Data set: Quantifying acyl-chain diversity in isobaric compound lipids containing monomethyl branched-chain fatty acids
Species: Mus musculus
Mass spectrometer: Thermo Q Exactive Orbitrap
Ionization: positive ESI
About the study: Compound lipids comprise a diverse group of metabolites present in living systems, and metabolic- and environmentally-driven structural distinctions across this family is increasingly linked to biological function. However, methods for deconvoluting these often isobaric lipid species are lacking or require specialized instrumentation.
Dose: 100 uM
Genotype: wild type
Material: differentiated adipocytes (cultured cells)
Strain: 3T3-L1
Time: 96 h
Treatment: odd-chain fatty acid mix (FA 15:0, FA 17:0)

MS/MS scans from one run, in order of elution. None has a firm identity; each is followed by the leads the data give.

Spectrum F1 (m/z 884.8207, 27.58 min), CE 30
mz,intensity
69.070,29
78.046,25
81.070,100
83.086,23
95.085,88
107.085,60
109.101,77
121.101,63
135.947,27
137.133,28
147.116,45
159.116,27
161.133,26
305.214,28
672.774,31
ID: Fragments with one fitting formula: 161.133 C12H17+, 159.116 C12H15+, 147.116 C11H15+, 121.101 C9H13+, 109.101 C8H13+, 107.085 C8H11+, 95.085 C7H11+, 83.086 C6H11+, 81.070 C6H9+, 69.070 C5H9+. No confident formula. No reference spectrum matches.

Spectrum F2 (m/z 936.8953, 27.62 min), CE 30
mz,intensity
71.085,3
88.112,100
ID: Tentative composition C59H118NO6+.

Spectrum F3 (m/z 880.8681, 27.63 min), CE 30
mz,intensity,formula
71.085,5,C5H11+
88.112,100,
95.085,3,
579.530,6,
593.549,7,
ID: Tentative composition C56H114NO5+.

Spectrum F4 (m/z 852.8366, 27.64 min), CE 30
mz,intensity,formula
60.081,100,
67.054,8,C5H7+
69.070,7,C5H9+
71.085,28,C5H11+
74.096,5,
81.070,15,C6H9+
81.985,5,
83.085,9,C6H11+
85.101,19,C6H13+
88.112,6,
92.009,12,
95.085,22,C7H11+
97.101,14,C7H13+
102.128,6,
109.101,13,C8H13+
111.116,4,C8H15+
123.116,8,C9H15+
185.776,5,
196.122,5,
287.728,5,
356.848,5,
551.500,13,
565.519,8,
579.532,25,
807.091,6,
ID: Tentative composition C54H110NO5+.

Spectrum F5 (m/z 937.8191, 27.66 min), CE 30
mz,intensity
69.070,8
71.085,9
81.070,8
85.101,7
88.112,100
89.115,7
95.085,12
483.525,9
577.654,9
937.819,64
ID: Composition C59H110NaO6+; not identified further. This ion alone may not settle the call. Some main peaks are unassigned, so the spectrum may be mixed.

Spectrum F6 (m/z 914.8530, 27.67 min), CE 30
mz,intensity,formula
69.070,15,C5H9+
71.085,100,C5H11+
83.085,19,C6H11+
85.101,71,C6H13+
92.010,14,
95.085,17,C7H11+
109.100,13,C8H13+
135.117,19,C10H15+
223.948,15,
317.134,14,
441.188,15,
563.539,32,C37H71O3+
690.426,16,
ID: Tentative composition C59H112NO5+. This ion alone may not settle the call.

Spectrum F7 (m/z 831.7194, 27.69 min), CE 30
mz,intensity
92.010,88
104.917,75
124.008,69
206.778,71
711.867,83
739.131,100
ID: Tentative composition C51H100KO5+. This ion alone may not settle the call. Some main peaks are unassigned, so the spectrum may be mixed.

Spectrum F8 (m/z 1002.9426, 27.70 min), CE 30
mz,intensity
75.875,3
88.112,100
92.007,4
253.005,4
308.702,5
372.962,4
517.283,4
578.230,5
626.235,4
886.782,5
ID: Tentative composition C64H124NO6+.

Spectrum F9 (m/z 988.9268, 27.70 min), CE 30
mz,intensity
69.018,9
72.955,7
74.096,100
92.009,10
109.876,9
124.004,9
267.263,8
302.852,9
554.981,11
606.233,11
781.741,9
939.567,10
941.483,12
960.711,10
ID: Tentative composition C63H122NO6+.

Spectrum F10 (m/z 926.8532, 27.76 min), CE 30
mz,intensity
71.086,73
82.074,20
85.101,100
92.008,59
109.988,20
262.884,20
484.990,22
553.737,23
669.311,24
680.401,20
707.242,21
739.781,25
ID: Tentative composition C60H112NO5+. This ion alone may not settle the call.

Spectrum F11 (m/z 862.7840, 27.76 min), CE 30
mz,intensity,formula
67.054,20,C5H7+
69.070,50,C5H9+
71.086,83,C5H11+
81.070,44,C6H9+
83.086,21,C6H11+
85.101,54,C6H13+
92.009,100,
95.085,33,C7H11+
109.101,27,C8H13+
121.108,20,
135.116,20,C10H15+
159.203,18,
215.050,20,
563.497,64,
565.537,21,
575.495,33,
577.516,38,C37H69O4+
589.523,26,
591.533,39,C38H71O4+
ID: Composition C54H104NO6+; not identified further.

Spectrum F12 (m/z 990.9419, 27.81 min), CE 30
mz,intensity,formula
85.101,5,C6H13+
92.009,3,
102.127,100,C6H16N+
ID: Tentative composition C63H124NO6+.

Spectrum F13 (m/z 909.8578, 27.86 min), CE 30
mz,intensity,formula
67.054,22,C5H7+
69.070,31,C5H9+
71.085,61,C5H11+
72.089,12,
81.070,47,C6H9+
82.073,17,
83.085,44,C6H11+
84.089,13,
85.101,35,C6H13+
86.104,22,
88.112,12,C5H14N+
95.085,67,C7H11+
96.089,37,
97.101,47,C7H13+
101.950,12,
102.127,16,C6H16N+
109.101,49,C8H13+
110.104,15,
111.117,15,C8H15+
123.116,13,C9H15+
188.207,11,
213.169,12,
579.522,25,
606.550,29,
607.555,100,
608.559,94,C38H74NO4+
609.565,44,
610.578,36,
610.715,13,
635.582,15,
636.591,34,C40H78NO4+
725.047,14,
ID: Tentative composition C56H113N2O6+. This ion alone may not settle the call.

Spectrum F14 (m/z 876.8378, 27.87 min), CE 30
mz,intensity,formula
67.054,12,C5H7+
69.070,33,C5H9+
71.085,100,C5H11+
81.070,21,C6H9+
83.085,40,C6H11+
85.101,75,C6H13+
88.112,6,
92.009,18,
95.085,30,C7H11+
97.101,47,C7H13+
99.117,6,C7H15+
107.085,5,C8H11+
109.102,12,C8H13+
111.117,18,C8H15+
121.101,10,C9H13+
123.117,9,C9H15+
135.117,7,C10H15+
137.132,6,C10H17+
149.133,7,
245.804,4,
265.251,7,C18H33O+
337.270,4,
341.651,4,
373.139,4,
420.469,5,
521.491,6,C34H65O3+
549.522,8,C36H69O3+
563.540,9,C37H71O3+
577.553,46,C38H73O3+
589.541,5,
591.541,12,
603.530,30,
617.549,7,
ID: Tentative composition C56H110NO5+.

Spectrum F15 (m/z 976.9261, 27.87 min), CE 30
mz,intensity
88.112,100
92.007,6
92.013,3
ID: Tentative composition C62H122NO6+.

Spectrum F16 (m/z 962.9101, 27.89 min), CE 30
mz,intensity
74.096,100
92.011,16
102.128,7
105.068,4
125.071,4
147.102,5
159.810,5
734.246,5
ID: Tentative composition C61H120NO6+. This scan alone may not settle the call.
